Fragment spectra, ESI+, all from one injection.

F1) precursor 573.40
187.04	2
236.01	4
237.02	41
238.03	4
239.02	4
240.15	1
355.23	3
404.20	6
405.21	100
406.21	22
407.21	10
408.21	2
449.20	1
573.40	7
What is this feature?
Best ion formula, uncertain: C30H62NaO4S2+. Eluted at 1579 s.

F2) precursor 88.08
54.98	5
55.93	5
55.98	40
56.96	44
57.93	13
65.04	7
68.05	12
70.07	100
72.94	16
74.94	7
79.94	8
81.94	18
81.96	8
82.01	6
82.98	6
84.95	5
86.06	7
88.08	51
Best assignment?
Likely formula C4H9NO ([M+H]+, ion C4H10NO+). Eluted at 1412 s.

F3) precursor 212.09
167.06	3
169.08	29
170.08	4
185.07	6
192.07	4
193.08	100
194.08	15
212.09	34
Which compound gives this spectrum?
Likely calcium adduct ion: CaC13H16+. Eluted at 1622 s.

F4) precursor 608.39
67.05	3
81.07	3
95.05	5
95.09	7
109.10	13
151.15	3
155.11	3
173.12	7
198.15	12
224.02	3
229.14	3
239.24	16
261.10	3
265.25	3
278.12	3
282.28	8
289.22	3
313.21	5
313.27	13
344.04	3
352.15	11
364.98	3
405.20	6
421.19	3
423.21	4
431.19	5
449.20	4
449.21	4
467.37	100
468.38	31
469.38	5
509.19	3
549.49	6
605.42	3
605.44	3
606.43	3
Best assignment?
Tentatively the lipid PE 25:1;O (C30H58NO9P, [M+H]+). Eluted at 1557 s.

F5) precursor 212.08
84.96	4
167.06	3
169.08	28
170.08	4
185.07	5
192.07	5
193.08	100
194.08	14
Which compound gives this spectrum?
Likely calcium adduct ion: CaC13H16+. Eluted at 1400 s.

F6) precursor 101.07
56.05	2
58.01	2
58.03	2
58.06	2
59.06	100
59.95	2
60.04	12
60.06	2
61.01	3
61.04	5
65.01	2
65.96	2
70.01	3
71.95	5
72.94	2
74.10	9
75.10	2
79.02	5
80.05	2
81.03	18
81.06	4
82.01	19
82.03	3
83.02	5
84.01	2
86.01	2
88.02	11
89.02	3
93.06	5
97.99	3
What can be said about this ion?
Likely formula C4H8N2O ([M+H]+, ion C4H9N2O+). Eluted at 1580 s.

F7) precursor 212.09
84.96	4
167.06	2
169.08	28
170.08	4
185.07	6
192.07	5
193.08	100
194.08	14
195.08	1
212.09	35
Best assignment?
Likely calcium adduct ion: CaC10H20S+. Eluted at 1352 s.

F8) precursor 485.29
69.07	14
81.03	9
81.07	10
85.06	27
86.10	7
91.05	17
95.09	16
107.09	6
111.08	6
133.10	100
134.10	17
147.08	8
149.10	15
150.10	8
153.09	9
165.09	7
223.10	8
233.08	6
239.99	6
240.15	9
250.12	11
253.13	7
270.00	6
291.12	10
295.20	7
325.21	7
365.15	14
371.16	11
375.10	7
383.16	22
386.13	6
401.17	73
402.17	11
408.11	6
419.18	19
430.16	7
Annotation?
[M+H]+ of C29H40O6; best candidate, uncertain: CCCc1ccc(C2OC(C(O)CO)C3OC(c4ccc(CCC)cc4)OC(CCC)C3O2)cc1. Class: Benzene and substituted derivatives. This scan alone may not settle the call. Eluted at 1639 s.
Candidates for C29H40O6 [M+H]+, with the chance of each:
  CCCc1ccc(C2OC(C(O)CO)C3OC(c4ccc(CCC)cc4)OC(CCC)C3O2)cc1 (0.65)
  none of these (0.35)

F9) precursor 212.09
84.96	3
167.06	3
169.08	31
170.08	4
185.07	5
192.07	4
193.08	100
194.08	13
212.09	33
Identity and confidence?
Best ion formula, uncertain: C13H11N2O+. The selected precursor is its M+1 isotope peak. Eluted at 1360 s.

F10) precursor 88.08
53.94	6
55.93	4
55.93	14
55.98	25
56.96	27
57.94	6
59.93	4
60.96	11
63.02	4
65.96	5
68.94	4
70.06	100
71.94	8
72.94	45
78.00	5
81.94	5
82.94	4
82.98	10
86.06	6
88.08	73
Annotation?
Likely formula C4H9NO ([M+H]+, ion C4H10NO+). Eluted at 1347 s.

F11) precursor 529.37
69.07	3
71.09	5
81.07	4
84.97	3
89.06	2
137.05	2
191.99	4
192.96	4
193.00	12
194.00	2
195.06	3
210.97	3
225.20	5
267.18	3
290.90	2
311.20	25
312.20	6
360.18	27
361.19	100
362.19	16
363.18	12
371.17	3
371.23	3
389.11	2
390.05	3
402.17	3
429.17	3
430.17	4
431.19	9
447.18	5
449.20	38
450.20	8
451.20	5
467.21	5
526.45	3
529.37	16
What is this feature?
Likely formula C28H58O3S2 ([M+Na]+, ion C28H58NaO3S2+). Eluted at 1630 s.
Candidates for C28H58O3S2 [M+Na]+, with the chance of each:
  CCCCCCCCCCCCS(=O)CCOCCS(=O)CCCCCCCCCCCC (in silico) (0.21)
  none of these (0.79)

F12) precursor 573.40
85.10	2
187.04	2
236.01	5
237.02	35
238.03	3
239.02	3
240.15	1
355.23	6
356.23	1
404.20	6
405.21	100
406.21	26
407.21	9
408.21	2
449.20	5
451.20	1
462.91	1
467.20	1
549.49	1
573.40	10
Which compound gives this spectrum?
Best ion formula, uncertain: C30H62NaO4S2+. Eluted at 1464 s.

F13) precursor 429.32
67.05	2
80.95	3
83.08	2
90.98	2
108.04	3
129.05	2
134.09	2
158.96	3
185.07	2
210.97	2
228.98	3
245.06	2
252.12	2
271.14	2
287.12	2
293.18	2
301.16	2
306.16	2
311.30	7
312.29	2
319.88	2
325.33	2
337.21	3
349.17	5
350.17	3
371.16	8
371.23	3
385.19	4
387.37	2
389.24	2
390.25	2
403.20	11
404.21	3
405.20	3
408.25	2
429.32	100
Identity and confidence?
Composition C22H46NaO6+; not identified further. Another ion of the same compound would help confirm this. Eluted at 1617 s.

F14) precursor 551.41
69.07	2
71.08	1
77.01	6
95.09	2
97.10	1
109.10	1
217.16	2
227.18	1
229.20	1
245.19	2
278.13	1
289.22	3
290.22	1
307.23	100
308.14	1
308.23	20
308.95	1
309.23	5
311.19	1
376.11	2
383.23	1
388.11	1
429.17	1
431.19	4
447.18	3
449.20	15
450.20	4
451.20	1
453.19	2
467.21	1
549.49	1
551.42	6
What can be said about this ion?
Likely formula C30H62O4S2 ([M+H]+, ion C30H63O4S2+). This scan alone may not settle the call. Eluted at 1560 s.
Candidates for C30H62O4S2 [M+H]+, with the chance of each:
  CCCCCCCCCCCCS(=O)CCOCCOCCS(=O)CCCCCCCCCCCC (in silico) (0.15)
  none of these (0.85)

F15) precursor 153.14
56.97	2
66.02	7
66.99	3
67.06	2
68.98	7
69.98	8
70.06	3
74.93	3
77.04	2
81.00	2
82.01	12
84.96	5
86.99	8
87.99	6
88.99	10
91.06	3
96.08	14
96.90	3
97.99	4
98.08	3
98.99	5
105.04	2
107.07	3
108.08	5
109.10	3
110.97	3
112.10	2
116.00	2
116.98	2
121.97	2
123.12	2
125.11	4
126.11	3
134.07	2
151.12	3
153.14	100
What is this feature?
Best ion formula, uncertain: C9H17N2+. Eluted at 1585 s.

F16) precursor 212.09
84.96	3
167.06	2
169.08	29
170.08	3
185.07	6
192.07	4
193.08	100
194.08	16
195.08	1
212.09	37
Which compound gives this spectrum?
Likely calcium adduct ion: CaC13H16+. Eluted at 1424 s.

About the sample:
Acquired on: maXis
Run type: blank
Dataset: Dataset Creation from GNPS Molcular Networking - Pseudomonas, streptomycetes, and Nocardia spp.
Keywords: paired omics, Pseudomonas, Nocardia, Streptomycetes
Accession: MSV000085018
